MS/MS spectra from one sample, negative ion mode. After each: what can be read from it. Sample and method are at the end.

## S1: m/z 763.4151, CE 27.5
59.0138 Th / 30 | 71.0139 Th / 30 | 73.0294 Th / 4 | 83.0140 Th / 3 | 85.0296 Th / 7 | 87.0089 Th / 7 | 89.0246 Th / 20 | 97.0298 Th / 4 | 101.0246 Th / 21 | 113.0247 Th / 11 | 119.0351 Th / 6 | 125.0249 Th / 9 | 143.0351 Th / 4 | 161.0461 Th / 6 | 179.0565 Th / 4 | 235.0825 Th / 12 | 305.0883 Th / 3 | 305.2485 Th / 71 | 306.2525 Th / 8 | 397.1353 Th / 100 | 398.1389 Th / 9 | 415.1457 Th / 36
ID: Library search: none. Formula: undetermined. Low-mass fragments fit 125.0249 C6H5O3-, 113.0247 C5H5O3-, 101.0246 C4H5O3-, 89.0246 C3H5O3-, 87.0089 C3H3O3-, 85.0296 C4H5O2-, 71.0139 C3H3O2-, 59.0138 C2H3O2-. Possible markers: 89.0246 (lactate).

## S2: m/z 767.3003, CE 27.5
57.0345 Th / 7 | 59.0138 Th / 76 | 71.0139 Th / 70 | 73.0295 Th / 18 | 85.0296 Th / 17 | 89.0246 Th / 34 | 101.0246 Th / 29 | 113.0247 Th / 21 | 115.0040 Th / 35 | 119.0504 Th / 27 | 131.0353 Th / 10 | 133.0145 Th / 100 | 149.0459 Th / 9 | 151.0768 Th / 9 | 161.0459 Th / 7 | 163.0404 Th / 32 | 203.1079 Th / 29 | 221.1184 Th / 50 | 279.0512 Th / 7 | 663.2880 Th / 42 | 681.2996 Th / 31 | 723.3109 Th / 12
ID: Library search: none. Formula: undetermined. Losses from the precursor: CO2 to 723.3109, C3H2O3 to 681.2996. Low-mass fragments fit 115.0040 C4H3O4-, 113.0247 C5H5O3-, 101.0246 C4H5O3-, 89.0246 C3H5O3-, 85.0296 C4H5O2-, 73.0295 C3H5O2-, 71.0139 C3H3O2-, 59.0138 C2H3O2-, 57.0345 C3H5O-. Possible markers: 113.0247 (hexuronic acid or hexose fragment), 89.0246 (lactate).

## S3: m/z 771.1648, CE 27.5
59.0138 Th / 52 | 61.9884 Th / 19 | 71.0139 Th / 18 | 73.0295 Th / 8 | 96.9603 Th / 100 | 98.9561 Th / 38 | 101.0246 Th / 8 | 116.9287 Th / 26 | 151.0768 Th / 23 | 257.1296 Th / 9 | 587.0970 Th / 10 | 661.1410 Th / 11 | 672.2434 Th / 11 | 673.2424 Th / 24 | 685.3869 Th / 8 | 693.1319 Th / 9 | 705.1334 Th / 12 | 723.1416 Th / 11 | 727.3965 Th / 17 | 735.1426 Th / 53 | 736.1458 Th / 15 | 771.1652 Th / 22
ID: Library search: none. Formula: undetermined. Low-mass fragments fit 101.0246 C4H5O3-, 73.0295 C3H5O2-, 71.0139 C3H3O2-, 59.0138 C2H3O2-.

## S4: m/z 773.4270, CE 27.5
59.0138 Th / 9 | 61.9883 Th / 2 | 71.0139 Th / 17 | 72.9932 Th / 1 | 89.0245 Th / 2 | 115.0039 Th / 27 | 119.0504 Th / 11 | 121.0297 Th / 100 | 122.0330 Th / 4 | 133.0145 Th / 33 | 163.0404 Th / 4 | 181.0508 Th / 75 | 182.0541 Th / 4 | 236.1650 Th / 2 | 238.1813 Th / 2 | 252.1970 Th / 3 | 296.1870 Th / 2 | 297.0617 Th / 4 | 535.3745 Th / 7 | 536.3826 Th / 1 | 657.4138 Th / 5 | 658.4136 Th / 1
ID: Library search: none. Formula: undetermined. Low-mass fragments fit 115.0039 C4H3O4-, 71.0139 C3H3O2-, 59.0138 C2H3O2-.

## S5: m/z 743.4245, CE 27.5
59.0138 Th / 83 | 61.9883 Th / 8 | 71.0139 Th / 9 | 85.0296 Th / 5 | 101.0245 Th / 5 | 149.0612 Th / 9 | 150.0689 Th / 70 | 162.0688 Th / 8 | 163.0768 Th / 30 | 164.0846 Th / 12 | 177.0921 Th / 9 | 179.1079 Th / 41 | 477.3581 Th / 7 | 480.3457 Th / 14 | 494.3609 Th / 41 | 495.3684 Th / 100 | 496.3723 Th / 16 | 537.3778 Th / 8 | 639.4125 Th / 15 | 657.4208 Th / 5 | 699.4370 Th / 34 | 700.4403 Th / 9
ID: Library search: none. Candidate ion formulas, none certain: C38H63O14- (94% of fragment height). Losses from the precursor: CO2 to 699.4370. Low-mass fragments fit 101.0245 C4H5O3-, 85.0296 C4H5O2-, 71.0139 C3H3O2-, 59.0138 C2H3O2-.

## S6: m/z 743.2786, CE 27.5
59.0138 Th / 59 (C2H3O2-) | 71.0139 Th / 44 (C3H3O2-) | 85.0296 Th / 7 (C4H5O2-) | 89.0246 Th / 52 (C3H5O3-) | 101.0246 Th / 24 (C4H5O3-) | 113.0247 Th / 18 (C5H5O3-) | 115.0040 Th / 3 | 119.0352 Th / 21 (C4H7O4-) | 133.0145 Th / 10 (C4H5O5-) | 143.0351 Th / 6 (C6H7O4-) | 160.0531 Th / 3 | 161.0459 Th / 7 (C6H9O5-) | 163.0403 Th / 5 (C9H7O3-) | 179.0563 Th / 28 (C6H11O6-) | 189.0556 Th / 3 | 190.0639 Th / 5 | 193.0511 Th / 4 | 205.0869 Th / 6 (C12H13O3-) | 311.1291 Th / 5 (C19H19O4-) | 341.1393 Th / 12 (C20H21O5-) | 521.2026 Th / 100 (C26H33O11-) | 522.2061 Th / 18
ID: Ion C34H47O18-, likely [M+CH3COO]- of C32H44O16; structure open. Estimated probability 0.73.

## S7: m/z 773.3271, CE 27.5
59.0138 Th / 100 (C2H3O2-) | 71.0138 Th / 49 (C3H3O2-) | 73.0295 Th / 42 (C3H5O2-) | 83.0139 Th / 15 (C4H3O2-) | 85.0296 Th / 8 (C4H5O2-) | 89.0245 Th / 15 (C3H5O3-) | 95.0140 Th / 3 | 101.0245 Th / 45 (C4H5O3-) | 113.0246 Th / 26 (C5H5O3-) | 115.0038 Th / 3 | 119.0352 Th / 7 (C4H7O4-) | 121.0297 Th / 7 (C7H5O2-) | 131.0352 Th / 5 (C5H7O4-) | 133.0145 Th / 3 | 143.0353 Th / 8 (C6H7O4-) | 149.0458 Th / 6 (C5H9O5-) | 161.0458 Th / 12 (C6H9O5-) | 179.0563 Th / 5 (C6H11O6-) | 181.0508 Th / 5 (C9H9O4-) | 203.0562 Th / 3 | 221.0664 Th / 3 | 643.3326 Th / 3
ID: Ion C36H53O18-, likely [M+HCOO]- of C35H52O16; structure open. Class: Steroids and steroid derivatives. Estimated probability 0.75.

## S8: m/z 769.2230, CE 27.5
59.0138 Th / 6 (C2H3O2-) | 71.0139 Th / 5 (C3H3O2-) | 135.0456 Th / 5 (C8H7O2-) | 151.0040 Th / 8 | 193.0508 Th / 7 (C10H9O4-) | 199.0403 Th / 9 (C12H7O3-) | 215.0355 Th / 4 (C12H7O4-) | 227.0353 Th / 9 (C13H7O4-) | 242.0220 Th / 7 | 243.0298 Th / 39 (C13H7O5-) | 255.0298 Th / 14 | 257.0458 Th / 5 (C14H9O5-) | 270.0171 Th / 6 | 271.0246 Th / 51 | 272.0287 Th / 5 | 285.0405 Th / 12 (C15H9O6-) | 286.0472 Th / 5 | 299.0198 Th / 100 | 300.0256 Th / 18 | 314.0432 Th / 88 (C16H10O7-•) | 315.0496 Th / 20 | 769.2224 Th / 93 (precursor)
ID: [M-H]- of C34H42O20; a weak lead is COc1cc(-c2oc3cc(O)cc(O)c3c(=O)c2OC2OC(COC3OC(C)C(O)C(O)C3O)C(OC3OC(C)C(O)C(O)C3O)C(O)C2O)ccc1O or something close to it. Class: Flavonoids. Estimated probability 0.52.
Candidates for C34H42O20 [M-H]-, with the chance of each: Typhaneoside, COc1cc(-c2oc3cc(O)cc(O)c3c(=O)c2OC2OC(COC3OC(C)C(O)C(O)C3O)C(O)C(O)C2OC2OC(C)C(O)C(O)C2O)ccc1O (0.30) | COc1cc(-c2oc3cc(O)cc(O)c3c(=O)c2OC2OC(COC3OC(C)C(O)C(O)C3OC3OC(C)C(O)C(O)C3O)C(O)C(O)C2O)ccc1O (0.08) | COc1cc(-c2c(OC3OC(COC4OC(C)C(O)C(O)C4O)C(O)C(O)C3OC3OC(C)C(O)C(O)C3O)oc3c(O)cc(O)cc3c2=O)ccc1O (0.08) | COc1cc(-c2oc3cc(O)cc(O)c3c(=O)c2OC2OC(COC3OC(C)C(O)C(O)C3O)C(OC3OC(C)C(O)C(O)C3O)C(O)C2O)ccc1O (0.06) | COc1cc(-c2oc3cc(O)cc(O)c3c(=O)c2OC2(C3OC(C)C(O)C(O)C3O)OC(COC3OC(C)C(O)C(O)C3O)C(O)C(O)C2O)ccc1O (0.06) | none of these (0.42)

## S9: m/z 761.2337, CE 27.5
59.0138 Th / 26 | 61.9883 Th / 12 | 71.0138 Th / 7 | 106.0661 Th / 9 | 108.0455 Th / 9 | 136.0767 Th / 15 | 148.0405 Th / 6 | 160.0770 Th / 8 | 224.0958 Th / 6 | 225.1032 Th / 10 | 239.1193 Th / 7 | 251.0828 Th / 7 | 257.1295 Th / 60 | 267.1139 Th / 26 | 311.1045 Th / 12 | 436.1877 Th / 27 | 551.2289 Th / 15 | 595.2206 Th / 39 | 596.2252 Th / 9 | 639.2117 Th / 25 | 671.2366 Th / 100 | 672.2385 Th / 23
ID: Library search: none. Formula: undetermined. Low-mass fragments fit 106.0661 C7H8N-, 71.0138 C3H3O2-, 59.0138 C2H3O2-.

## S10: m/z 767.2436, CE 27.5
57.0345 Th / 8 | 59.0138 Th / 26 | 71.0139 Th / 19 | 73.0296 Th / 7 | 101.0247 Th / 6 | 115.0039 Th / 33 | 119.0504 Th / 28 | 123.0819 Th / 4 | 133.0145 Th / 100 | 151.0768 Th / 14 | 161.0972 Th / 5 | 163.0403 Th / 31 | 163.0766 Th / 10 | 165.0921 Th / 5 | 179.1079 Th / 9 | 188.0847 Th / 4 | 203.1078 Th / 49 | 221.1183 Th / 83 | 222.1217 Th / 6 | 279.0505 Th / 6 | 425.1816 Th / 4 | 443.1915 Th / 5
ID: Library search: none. Formula: undetermined. Low-mass fragments fit 115.0039 C4H3O4-, 101.0247 C4H5O3-, 73.0296 C3H5O2-, 71.0139 C3H3O2-, 59.0138 C2H3O2-, 57.0345 C3H5O-.

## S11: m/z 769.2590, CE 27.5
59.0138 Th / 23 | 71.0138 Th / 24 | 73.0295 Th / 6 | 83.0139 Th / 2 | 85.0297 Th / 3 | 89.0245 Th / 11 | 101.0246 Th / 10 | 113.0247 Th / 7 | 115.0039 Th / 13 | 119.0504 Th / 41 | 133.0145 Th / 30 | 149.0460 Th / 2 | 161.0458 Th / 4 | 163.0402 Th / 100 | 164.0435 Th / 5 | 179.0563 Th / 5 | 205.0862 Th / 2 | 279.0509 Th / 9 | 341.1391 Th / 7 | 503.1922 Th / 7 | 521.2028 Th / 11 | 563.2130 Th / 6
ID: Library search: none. Formula: undetermined. Low-mass fragments fit 115.0039 C4H3O4-, 113.0247 C5H5O3-, 101.0246 C4H5O3-, 89.0245 C3H5O3-, 73.0295 C3H5O2-, 71.0138 C3H3O2-, 59.0138 C2H3O2-.

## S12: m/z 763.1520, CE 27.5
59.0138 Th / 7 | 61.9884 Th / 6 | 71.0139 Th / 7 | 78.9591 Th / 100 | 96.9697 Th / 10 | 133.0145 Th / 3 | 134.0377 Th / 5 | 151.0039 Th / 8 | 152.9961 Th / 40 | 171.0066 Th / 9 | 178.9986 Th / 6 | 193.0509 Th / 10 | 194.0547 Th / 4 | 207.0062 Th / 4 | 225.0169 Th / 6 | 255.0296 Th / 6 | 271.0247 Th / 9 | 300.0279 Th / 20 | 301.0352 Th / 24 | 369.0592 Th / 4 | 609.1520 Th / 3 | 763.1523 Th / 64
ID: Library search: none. Formula: undetermined. Low-mass fragments fit 71.0139 C3H3O2-, 59.0138 C2H3O2-.

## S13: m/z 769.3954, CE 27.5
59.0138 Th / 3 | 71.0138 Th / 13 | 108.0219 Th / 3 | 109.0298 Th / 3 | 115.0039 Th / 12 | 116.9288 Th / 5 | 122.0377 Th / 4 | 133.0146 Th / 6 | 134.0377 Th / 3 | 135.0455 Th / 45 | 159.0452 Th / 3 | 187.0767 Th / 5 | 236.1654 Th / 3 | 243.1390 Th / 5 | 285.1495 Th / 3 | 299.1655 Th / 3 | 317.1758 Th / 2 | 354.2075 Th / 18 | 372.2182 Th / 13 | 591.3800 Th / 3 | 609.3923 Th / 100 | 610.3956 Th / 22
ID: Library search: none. Formula: undetermined. Low-mass fragments fit 115.0039 C4H3O4-, 71.0138 C3H3O2-.

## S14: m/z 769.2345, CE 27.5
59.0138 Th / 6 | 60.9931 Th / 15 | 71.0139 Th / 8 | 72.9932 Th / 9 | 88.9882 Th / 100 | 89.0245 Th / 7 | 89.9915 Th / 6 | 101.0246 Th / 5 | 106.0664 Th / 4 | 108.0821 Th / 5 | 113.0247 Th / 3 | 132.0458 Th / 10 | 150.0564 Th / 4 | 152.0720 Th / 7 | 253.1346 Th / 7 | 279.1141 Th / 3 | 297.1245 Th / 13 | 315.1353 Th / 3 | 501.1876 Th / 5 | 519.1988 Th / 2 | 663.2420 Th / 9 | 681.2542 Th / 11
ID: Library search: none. Formula: undetermined. Low-mass fragments fit 152.0720 C8H10NO2-, 89.0245 C3H5O3-, 72.9932 C2HO3-, 71.0139 C3H3O2-, 59.0138 C2H3O2-.

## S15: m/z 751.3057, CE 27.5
59.0138 Th / 100 (C2H3O2-) | 71.0139 Th / 79 (C3H3O2-) | 72.9931 Th / 5 (C2HO3-) | 73.0295 Th / 27 (C3H5O2-) | 83.0139 Th / 9 (C4H3O2-) | 85.0296 Th / 15 (C4H5O2-) | 89.0246 Th / 69 (C3H5O3-) | 101.0246 Th / 59 (C4H5O3-) | 113.0246 Th / 28 (C5H5O3-) | 115.0041 Th / 7 (C4H3O4-) | 119.0352 Th / 12 (C4H7O4-) | 119.0502 Th / 7 (C8H7O-) | 131.0352 Th / 29 (C5H7O4-) | 133.0145 Th / 22 (C4H5O5-) | 143.0354 Th / 6 (C6H7O4-) | 149.0458 Th / 47 (C5H9O5-) | 161.0458 Th / 11 (C6H9O5-) | 163.0402 Th / 11 (C9H7O3-) | 179.0553 Th / 8 | 191.0565 Th / 11 (C7H11O6-) | 485.2388 Th / 6 (C24H37O10-) | 665.3022 Th / 5 (C30H49O16-)
ID: Ion C33H51O19-, likely [M-H]- of C33H52O19; structure open. Estimated probability 0.82.

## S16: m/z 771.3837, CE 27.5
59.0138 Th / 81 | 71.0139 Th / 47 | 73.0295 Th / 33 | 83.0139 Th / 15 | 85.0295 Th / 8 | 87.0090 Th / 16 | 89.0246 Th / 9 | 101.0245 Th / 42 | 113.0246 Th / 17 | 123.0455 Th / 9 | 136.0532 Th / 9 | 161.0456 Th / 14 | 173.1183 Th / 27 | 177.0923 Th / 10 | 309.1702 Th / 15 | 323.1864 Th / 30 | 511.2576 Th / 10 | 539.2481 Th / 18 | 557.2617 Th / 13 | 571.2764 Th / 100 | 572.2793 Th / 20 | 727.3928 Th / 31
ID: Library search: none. Formula: undetermined. Low-mass fragments fit 123.0455 C7H7O2-, 113.0246 C5H5O3-, 101.0245 C4H5O3-, 89.0246 C3H5O3-, 87.0090 C3H3O3-, 85.0295 C4H5O2-, 83.0139 C4H3O2-, 73.0295 C3H5O2-, 71.0139 C3H3O2-, 59.0138 C2H3O2-. Possible markers: 113.0246 (hexuronic acid or hexose fragment).

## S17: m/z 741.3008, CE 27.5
59.0138 Th / 100 (C2H3O2-) | 71.0139 Th / 11 (C3H3O2-) | 73.0295 Th / 4 | 83.0139 Th / 2 | 85.0296 Th / 5 (C4H5O2-) | 89.0246 Th / 3 | 99.0090 Th / 1 | 101.0246 Th / 9 (C4H5O3-) | 113.0246 Th / 5 (C5H5O3-) | 119.0353 Th / 1 | 161.0458 Th / 5 (C6H9O5-) | 179.0561 Th / 1 | 227.0350 Th / 1 | 255.0294 Th / 2 | 256.0337 Th / 1 | 269.1029 Th / 11 (C13H17O6-) | 284.0324 Th / 2 | 285.0366 Th / 2 | 286.0391 Th / 1 | 311.1137 Th / 10 (C15H19O7-) | 312.1177 Th / 1 | 385.1868 Th / 4 (C19H29O8-)
ID: Ion formula probably C35H49O17-. Estimated probability 0.66.

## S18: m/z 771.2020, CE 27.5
59.0138 Th / 6 (C2H3O2-) | 71.0139 Th / 6 (C3H3O2-) | 107.0140 Th / 5 | 115.0039 Th / 8 (C4H3O4-) | 119.0504 Th / 7 (C8H7O-) | 121.0297 Th / 4 (C7H5O2-) | 133.0145 Th / 23 (C4H5O5-) | 151.0039 Th / 20 | 163.0403 Th / 11 (C9H7O3-) | 178.9988 Th / 11 | 243.0293 Th / 6 (C13H7O5-) | 255.0296 Th / 17 | 271.0247 Th / 36 | 272.0288 Th / 4 | 299.0201 Th / 4 | 300.0276 Th / 74 (C15H8O7-•) | 301.0350 Th / 64 (C15H9O7-) | 302.0389 Th / 5 | 463.0879 Th / 9 (C21H19O12-) | 609.1475 Th / 100 (C27H29O16-) | 610.1511 Th / 16 | 771.2035 Th / 3 (precursor)
ID: [M-H]- of C33H40O21; a weak lead is CC1OC(OCC2OC(Oc3c(-c4ccc(O)c(O)c4)oc4cc(O)cc(O)c4c3=O)C(O)C(O)C2OC2OC(CO)C(O)C(O)C2O)C(O)C(O)C1O or something close to it. Class: Flavonoids. Estimated probability 0.52.

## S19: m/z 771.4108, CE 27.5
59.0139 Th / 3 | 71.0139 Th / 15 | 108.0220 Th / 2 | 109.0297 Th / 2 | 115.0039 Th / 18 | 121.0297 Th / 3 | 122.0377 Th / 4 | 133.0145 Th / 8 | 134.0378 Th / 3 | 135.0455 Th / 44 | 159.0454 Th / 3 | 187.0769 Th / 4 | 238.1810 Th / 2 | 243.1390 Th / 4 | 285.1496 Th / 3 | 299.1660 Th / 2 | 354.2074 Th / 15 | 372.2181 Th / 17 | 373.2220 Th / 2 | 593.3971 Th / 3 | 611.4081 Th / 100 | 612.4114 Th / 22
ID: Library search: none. Formula: undetermined. Low-mass fragments fit 115.0039 C4H3O4-, 71.0139 C3H3O2-.

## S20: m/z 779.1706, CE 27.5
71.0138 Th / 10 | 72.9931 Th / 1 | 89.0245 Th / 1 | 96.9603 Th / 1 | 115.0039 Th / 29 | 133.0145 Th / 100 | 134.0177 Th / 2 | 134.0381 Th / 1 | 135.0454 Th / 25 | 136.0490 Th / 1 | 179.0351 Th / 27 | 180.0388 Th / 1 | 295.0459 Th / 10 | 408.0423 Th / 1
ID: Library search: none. Formula: undetermined. Low-mass fragments fit 115.0039 C4H3O4-, 71.0138 C3H3O2-.

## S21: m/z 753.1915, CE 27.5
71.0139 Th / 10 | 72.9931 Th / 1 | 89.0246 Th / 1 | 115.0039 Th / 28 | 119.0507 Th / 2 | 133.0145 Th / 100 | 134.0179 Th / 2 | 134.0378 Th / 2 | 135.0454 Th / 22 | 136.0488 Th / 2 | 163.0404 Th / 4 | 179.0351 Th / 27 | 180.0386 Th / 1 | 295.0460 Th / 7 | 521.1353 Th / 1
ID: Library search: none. Formula: undetermined. Low-mass fragments fit 115.0039 C4H3O4-, 71.0139 C3H3O2-.

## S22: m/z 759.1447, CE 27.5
59.0137 Th / 2 | 71.0137 Th / 3 | 115.0038 Th / 2 | 119.0504 Th / 7 (C8H7O-) | 133.0147 Th / 3 | 134.0377 Th / 2 | 137.0250 Th / 2 | 151.0039 Th / 5 | 163.0403 Th / 14 (C9H7O3-) | 178.9986 Th / 5 | 193.0504 Th / 5 (C10H9O4-) | 214.0271 Th / 4 | 242.0221 Th / 3 | 259.0239 Th / 3 | 270.0168 Th / 4 | 271.0246 Th / 22 | 272.0276 Th / 2 | 287.0197 Th / 12 | 316.0224 Th / 73 (C15H8O8-•) | 317.0285 Th / 17 | 479.0830 Th / 100 (C21H19O13-) | 480.0866 Th / 15
ID: Ion formula probably C34H31O20-. Estimated probability 0.70.

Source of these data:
Source given for the study: Carica papaya
Instrument: Q Exactive
Title: Reference metabolome of Carica papaya, several tissues, redundant spectra removed
